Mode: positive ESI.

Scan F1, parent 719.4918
375.2924 [8]; 373.2743 [7] C24H37O3+; 359.2888 [5]; 358.2831 [24]; 357.2788 [100] C24H37O2+; 356.2635 [5]; 355.2655 [9]; 339.2699 [13]; 337.2510 [4] C24H33O+; 248.1729 [4]; 243.2136 [5]; 215.1794 [7] C16H23+
Result: Tentative composition C36H72NaO12+. Another ion of the same compound would help confirm this. Observed at 325 s.

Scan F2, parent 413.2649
413.2668 [70] precursor; 411.2199 [9]; 403.2361 [6]; 373.2753 [26]; 372.1648 [6]; 371.1586 [9]; 358.2861 [9]; 357.2822 [5]; 356.9280 [6]; 355.2556 [14]; 351.2159 [5]; 337.2588 [7]; 309.2606 [6]; 293.2098 [5] C18H29O3+; 213.0579 [6]; 193.1553 [7] C11H22NaO+; 178.1246 [6]; 175.1475 [100] C13H19+; 161.1329 [6] C12H17+; 149.1012 [5]; 148.1227 [8]; 135.0824 [5]; 133.1014 [14] C10H13+; 121.0990 [16]; 119.0844 [28] C9H11+; 105.0704 [16] C8H9+; 81.0687 [5] C6H9+; 79.0559 [13]
Result: Tentative composition C24H38NaO4+. A better scan would help confirm this. Observed at 327 s.
Possible structures for C24H38O4 [M+Na]+ (probability): 0.18 Apocholic acid, CC(CCC(=O)O)C1CCC2=C3CCC4CC(O)CCC4(C)C3CC(O)C21C; 0.03 CC(=O)OCC(C)C1CCC2C3CC=C4CC(O)CC(O)C4(C)C3CCC12C; 0.79 not listed

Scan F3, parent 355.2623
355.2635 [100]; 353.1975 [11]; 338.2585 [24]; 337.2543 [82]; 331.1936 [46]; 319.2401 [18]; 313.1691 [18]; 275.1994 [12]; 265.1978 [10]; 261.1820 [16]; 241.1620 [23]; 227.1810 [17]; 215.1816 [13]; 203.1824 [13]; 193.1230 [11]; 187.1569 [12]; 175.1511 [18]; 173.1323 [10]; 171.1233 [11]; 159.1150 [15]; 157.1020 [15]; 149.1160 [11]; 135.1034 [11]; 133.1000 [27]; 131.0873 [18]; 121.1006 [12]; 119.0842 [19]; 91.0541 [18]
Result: Tentative composition C24H35O2+. Observed at 328 s.

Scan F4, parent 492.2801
437.1883 [5]; 419.1709 [5]; 416.2350 [16]; 415.2339 [43]; 355.2071 [5]; 293.2085 [4]; 247.1456 [5]; 176.1518 [7]; 175.1478 [100] C13H19+; 147.1173 [7] C11H15+; 133.1042 [8]; 120.0778 [5]; 119.0860 [21] C9H11+
Result: Likely formula C23H38O10 ([M+NH4]+, ion C23H42NO10+). A better scan would help confirm this. Observed at 328 s.

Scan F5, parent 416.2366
176.1527 [12]; 175.1472 [100] C13H19+; 133.1010 [8] C10H13+; 119.0847 [19] C9H11+
Result: Tentatively Cc1cc(C(C)(C)C)cc(C)c1CN1CCN(c2ccc(S(N)(=O)=O)cc2)CC1 (C23H33N3O2S, [M+H]+). Observed at 329 s.
Possible structures for C23H33N3O2S [M+H]+ (probability): 0.52 Cc1cc(C(C)(C)C)cc(C)c1CN1CCN(c2ccc(S(N)(=O)=O)cc2)CC1; 0.48 not listed

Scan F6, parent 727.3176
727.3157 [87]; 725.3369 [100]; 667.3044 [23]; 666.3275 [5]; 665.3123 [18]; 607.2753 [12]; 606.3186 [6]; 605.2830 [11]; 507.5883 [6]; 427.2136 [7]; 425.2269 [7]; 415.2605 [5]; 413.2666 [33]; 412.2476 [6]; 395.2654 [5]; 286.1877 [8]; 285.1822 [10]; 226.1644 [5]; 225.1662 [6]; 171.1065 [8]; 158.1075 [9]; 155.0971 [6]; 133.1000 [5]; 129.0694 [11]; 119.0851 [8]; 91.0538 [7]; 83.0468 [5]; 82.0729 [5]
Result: Tentative composition C33H52NaO16+. A better scan would help confirm this. Observed at 329 s.

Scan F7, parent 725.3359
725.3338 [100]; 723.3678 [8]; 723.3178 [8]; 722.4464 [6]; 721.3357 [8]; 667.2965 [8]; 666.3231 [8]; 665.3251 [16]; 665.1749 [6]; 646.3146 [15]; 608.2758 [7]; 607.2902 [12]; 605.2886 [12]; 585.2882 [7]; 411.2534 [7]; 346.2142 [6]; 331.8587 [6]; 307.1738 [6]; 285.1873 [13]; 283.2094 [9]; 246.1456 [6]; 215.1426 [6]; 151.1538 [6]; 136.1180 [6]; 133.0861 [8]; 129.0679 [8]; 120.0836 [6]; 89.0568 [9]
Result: Tentative composition C34H54NaO15+. A better scan would help confirm this. Observed at 330 s.

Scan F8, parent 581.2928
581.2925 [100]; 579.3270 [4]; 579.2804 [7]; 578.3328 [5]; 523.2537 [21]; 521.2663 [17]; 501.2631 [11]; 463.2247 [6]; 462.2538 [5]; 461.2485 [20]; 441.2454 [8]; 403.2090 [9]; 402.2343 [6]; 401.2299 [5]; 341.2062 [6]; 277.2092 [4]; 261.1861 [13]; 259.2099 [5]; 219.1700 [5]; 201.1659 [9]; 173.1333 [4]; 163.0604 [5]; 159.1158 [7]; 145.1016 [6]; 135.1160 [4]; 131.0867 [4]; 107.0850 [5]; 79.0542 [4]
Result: Tentative composition C28H46NaO11+. A better scan would help confirm this. Observed at 331 s.

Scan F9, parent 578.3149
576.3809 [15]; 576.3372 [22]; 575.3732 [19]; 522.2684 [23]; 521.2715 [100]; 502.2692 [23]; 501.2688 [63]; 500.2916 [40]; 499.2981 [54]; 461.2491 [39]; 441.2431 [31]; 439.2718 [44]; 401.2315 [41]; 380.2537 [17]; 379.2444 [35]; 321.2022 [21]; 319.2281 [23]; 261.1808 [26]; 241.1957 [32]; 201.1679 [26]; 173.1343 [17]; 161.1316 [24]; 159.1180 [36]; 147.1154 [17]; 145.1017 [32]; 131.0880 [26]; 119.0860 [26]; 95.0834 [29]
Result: Tentative composition C27H48NO12+. A better scan would help confirm this. Observed at 331 s.

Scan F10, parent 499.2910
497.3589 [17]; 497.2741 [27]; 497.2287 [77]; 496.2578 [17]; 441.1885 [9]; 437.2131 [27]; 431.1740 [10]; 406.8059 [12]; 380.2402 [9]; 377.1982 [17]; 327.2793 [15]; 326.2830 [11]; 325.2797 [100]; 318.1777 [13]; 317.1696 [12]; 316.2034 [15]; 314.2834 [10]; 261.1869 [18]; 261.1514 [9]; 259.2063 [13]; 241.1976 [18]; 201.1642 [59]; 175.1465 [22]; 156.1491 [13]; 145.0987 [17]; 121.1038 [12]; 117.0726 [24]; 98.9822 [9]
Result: Tentative composition C26H43O9+. A better scan would help confirm this. Observed at 332 s.

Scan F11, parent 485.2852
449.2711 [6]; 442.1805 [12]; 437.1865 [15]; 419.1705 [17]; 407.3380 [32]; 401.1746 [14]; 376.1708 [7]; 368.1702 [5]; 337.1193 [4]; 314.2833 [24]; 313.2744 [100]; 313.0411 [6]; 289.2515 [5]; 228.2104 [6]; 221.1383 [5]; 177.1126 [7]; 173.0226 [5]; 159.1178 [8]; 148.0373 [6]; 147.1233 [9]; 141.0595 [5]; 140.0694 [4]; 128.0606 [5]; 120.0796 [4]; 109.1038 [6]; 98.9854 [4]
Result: Tentative composition C22H46O9P+. A better scan would help confirm this. Observed at 333 s.

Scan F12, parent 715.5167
715.5128 [38] precursor; 713.3713 [13]; 713.3274 [34]; 712.3785 [10]; 684.6680 [8]; 659.3543 [9]; 597.2889 [10]; 472.2572 [8]; 407.3116 [10]; 401.2222 [11]; 389.1717 [11]; 373.1596 [10]; 372.1708 [18]; 371.1641 [91]; 349.2665 [12]; 337.2522 [8] C24H33O+; 313.1335 [8]; 309.1899 [19] C14H29O7+; 291.2155 [14] C15H31O5+; 243.1174 [9]; 233.1745 [67] C12H25O4+; 176.1367 [12]; 175.1323 [82] C9H19O3+; 135.1006 [11] C6H15O3+; 133.0870 [9]; 117.0897 [100] C6H13O2+; 115.0735 [10]; 89.0576 [18]
Result: [M+H]+ of C36H74O13, probably PPG (12), CC(O)COC(C)COC(C)COC(C)COC(C)COC(C)COC(C)COC(C)COC(C)COC(C)COC(C)COC(C)CO. Likely class: Organooxygen compounds. A better scan would help confirm this. Observed at 334 s.
Possible structures for C36H74O13 [M+H]+ (probability): 0.74 PPG (12), CC(O)COC(C)COC(C)COC(C)COC(C)COC(C)COC(C)COC(C)COC(C)COC(C)COC(C)COC(C)CO; 0.26 not listed

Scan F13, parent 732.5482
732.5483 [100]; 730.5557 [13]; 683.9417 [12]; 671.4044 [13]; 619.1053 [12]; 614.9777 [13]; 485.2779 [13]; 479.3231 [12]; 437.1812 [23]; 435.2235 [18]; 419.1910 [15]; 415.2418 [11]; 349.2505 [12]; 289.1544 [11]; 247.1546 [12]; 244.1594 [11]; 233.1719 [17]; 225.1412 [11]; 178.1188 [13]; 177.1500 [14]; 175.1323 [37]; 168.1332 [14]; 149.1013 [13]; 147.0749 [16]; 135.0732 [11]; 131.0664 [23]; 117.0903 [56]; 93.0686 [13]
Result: Tentative composition C36H78NO13+. A better scan would help confirm this. Observed at 335 s.

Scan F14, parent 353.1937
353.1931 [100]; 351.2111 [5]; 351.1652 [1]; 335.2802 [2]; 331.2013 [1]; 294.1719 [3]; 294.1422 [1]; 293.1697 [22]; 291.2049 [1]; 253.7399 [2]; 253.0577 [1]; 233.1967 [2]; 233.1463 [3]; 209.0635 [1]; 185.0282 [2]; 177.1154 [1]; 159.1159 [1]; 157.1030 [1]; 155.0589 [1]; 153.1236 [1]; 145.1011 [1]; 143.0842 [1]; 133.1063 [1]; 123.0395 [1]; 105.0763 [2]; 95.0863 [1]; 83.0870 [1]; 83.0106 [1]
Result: Tentative composition C17H30NaO6+. A better scan would help confirm this. Observed at 336 s.

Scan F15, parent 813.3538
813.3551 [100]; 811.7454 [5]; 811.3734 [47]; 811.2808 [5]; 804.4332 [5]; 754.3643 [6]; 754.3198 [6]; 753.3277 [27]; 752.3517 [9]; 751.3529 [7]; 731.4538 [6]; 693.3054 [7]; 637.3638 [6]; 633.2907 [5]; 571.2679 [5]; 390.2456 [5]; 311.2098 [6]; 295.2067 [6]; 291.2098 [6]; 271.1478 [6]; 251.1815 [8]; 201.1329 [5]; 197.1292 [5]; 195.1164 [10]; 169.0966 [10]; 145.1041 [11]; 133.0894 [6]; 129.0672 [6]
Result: Mass differences fit C6H12O6 to 633.2907. Low-mass fragments fit 169.0966 C8H13N2O2+. Observed at 336 s.

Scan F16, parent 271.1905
271.1873 [8] precursor; 235.2052 [6]; 213.1888 [5]; 212.2234 [7]; 196.1210 [6]; 179.1459 [5]; 169.1532 [9]; 152.1480 [17]; 151.1477 [73] C11H19+; 111.0798 [5] C7H11O+; 110.1057 [14]; 109.0992 [26]; 96.0882 [7]; 96.0687 [9]; 95.0846 [100] C7H11+; 94.0719 [5]; 85.0973 [7]; 83.0880 [17]; 82.0733 [6]; 81.0684 [36]
Result: Likely formula C15H26O4 ([M+H]+, ion C15H27O4+). A better scan would help confirm this. Observed at 336 s.

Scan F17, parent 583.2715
583.2743 [100] precursor; 581.2936 [39]; 525.2563 [2]; 524.2521 [5]; 523.2526 [17] C27H39O10+ loss of H5NaO2; 522.2752 [4]; 521.2644 [5]; 463.2314 [7] C25H35O8+; 403.2102 [6]; 401.2346 [3]; 341.2176 [2] C15H33O8+; 279.1918 [2] C15H28NaO3+; 261.1885 [2]; 227.1880 [2]; 224.1149 [2]; 202.1718 [4] C15H22+•; 201.1639 [19] C15H21+; 159.1149 [3]; 146.1034 [2]; 145.1003 [6] C11H13+; 133.1003 [2] C10H13+; 131.0853 [5] C10H11+; 121.1007 [2] C9H13+; 119.0862 [4]; 118.0740 [2]; 117.0710 [2]; 109.1023 [2]; 107.0853 [2] C8H11+
Result: Tentative composition C27H44NaO12+. A better scan would help confirm this. Observed at 337 s.

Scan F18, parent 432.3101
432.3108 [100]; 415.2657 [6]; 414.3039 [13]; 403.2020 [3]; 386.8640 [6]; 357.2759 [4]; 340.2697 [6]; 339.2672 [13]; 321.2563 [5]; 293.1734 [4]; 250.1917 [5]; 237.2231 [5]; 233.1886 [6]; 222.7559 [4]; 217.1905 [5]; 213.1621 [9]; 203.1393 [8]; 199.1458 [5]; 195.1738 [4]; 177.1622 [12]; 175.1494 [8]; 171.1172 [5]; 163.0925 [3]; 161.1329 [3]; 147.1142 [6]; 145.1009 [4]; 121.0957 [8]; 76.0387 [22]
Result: The ion is C26H42NO4+. Observed at 338 s.

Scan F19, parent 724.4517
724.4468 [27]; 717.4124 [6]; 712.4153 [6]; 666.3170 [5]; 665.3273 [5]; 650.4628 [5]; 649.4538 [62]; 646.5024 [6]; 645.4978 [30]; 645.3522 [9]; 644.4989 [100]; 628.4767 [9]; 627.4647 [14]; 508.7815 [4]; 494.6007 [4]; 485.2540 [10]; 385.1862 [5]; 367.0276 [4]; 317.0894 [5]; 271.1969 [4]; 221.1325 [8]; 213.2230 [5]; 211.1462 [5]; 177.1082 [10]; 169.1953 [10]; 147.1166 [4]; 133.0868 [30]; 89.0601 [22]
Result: Low-mass fragments fit 169.1953 C12H25+, 89.0601 C4H9O2+. Observed at 338 s.

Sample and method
Species: Homo sapiens
Acquired on: maXis impact HD
Method: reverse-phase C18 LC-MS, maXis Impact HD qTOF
Material: stool (fecal swab)
Extract: 90% ethanol-water
Project: American Gut Phase 1 - Metabolomics
